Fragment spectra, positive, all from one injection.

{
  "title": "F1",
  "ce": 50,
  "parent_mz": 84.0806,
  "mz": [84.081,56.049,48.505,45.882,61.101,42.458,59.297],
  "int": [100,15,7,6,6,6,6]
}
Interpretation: Composition C5H10N+; not identified further. A better scan would help confirm this. RT 548 s.

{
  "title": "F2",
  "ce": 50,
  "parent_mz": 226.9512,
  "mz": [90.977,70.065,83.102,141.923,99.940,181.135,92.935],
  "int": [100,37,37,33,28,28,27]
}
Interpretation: Likely inorganic or metal-containing ion. RT 549 s.

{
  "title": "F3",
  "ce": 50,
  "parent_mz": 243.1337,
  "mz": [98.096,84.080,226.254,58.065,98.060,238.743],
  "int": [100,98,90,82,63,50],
  "ann": ["C6H12N+","C5H10N+","","C3H8N+","C5H8NO+",""]
}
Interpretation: Best ion formula, uncertain: C11H19N2O4+. The spectrum may be mixed. RT 549 s.

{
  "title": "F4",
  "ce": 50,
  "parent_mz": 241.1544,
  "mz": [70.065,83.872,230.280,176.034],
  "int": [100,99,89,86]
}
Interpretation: Best ion formula, uncertain: C12H21N2O3+. Much of the strong signal is not assigned to this ion. RT 550 s.

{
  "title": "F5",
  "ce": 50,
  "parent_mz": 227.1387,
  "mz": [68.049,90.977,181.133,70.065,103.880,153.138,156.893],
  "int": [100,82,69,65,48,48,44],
  "ann": ["C4H6N+","","C10H17N2O+","C4H8N+","","C9H17N2+",""]
}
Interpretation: Likely formula C11H18N2O3 ([M+H]+, ion C11H19N2O3+). Class: Carboxylic acids and derivatives. The spectrum may be mixed. RT 550 s.

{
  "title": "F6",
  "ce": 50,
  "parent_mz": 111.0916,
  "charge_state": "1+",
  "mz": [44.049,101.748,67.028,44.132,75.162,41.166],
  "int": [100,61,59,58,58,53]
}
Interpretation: Composition C6H11N2+; not identified further. A better scan would help confirm this. Much of the strong signal is not assigned to this ion. RT 552 s.

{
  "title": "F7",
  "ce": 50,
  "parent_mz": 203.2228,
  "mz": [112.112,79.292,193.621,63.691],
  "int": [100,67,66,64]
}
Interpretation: Composition C10H27N4+; not identified further. A better scan would help confirm this. Much of the strong signal is not assigned to this ion. The spectrum may be mixed. RT 552 s.

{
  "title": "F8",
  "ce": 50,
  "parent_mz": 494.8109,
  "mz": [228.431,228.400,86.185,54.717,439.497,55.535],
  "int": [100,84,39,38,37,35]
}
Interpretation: Likely inorganic or metal-containing ion. A better scan would help confirm this. RT 553 s.

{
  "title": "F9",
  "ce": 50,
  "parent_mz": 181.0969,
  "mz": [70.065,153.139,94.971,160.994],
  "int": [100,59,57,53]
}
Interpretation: Composition C9H13N2O2+; not identified further. Much of the strong signal is not assigned to this ion. The spectrum may be mixed. RT 553 s.

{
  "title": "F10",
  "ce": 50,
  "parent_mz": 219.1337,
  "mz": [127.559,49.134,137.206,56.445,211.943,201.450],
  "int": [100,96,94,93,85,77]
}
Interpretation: Composition C9H19N2O4+; not identified further. A better scan would help confirm this. Much of the strong signal is not assigned to this ion. RT 553 s.

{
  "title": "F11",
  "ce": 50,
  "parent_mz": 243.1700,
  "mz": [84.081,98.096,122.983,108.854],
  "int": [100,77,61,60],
  "ann": ["C5H10N+","C6H12N+","",""]
}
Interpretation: Best ion formula, uncertain: C12H23N2O3+. The spectrum may be mixed. RT 555 s.

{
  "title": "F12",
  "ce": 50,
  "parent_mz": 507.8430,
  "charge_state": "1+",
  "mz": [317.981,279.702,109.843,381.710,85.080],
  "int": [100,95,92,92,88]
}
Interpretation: Likely inorganic or metal-containing ion. RT 557 s.

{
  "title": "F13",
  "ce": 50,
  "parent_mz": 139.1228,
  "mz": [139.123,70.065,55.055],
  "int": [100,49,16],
  "ann": ["precursor","C4H8N+","C4H7+"]
}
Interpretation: Likely formula C4H7N ([2M+H]+, ion C8H15N2+). Another ion of the same compound would help confirm this. The spectrum may be mixed. RT 558 s.

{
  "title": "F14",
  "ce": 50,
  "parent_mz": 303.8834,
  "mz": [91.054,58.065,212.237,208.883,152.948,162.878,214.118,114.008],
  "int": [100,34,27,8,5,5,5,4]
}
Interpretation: No annotation. The spectrum may be mixed. RT 559 s.

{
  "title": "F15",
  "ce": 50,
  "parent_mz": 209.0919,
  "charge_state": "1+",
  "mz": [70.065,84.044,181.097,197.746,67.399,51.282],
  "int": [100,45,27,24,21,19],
  "ann": ["C4H8N+","C4H6NO+","C9H13N2O2+","","",""]
}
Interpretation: Composition C10H13N2O3+; not identified further. Class: Carboxylic acids and derivatives. RT 559 s.
Chance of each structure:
- 1,7-diazatricyclo[7.3.0.03,7]dodecane-2,6,8-trione, O=C1C2CCC(=O)N2C(=O)C2CCCN12 as [M+H]+, p=0.21
- Cyclo(Pro-Glu), O=C(O)CCC1NC(=O)C2CCCN2C1=O as [M+H-H2O]+, p=0.10
- PyroGlu-Pro, O=C1CCC(C(=O)N2CCCC2C(=O)O)N1 as [M+H-H2O]+, p=0.06
- other, p=0.63

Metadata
Instrument: Thermo Orbitrap Exploris 240
Run type: blank
Sample metadata: material: Bacterial cells
Dataset: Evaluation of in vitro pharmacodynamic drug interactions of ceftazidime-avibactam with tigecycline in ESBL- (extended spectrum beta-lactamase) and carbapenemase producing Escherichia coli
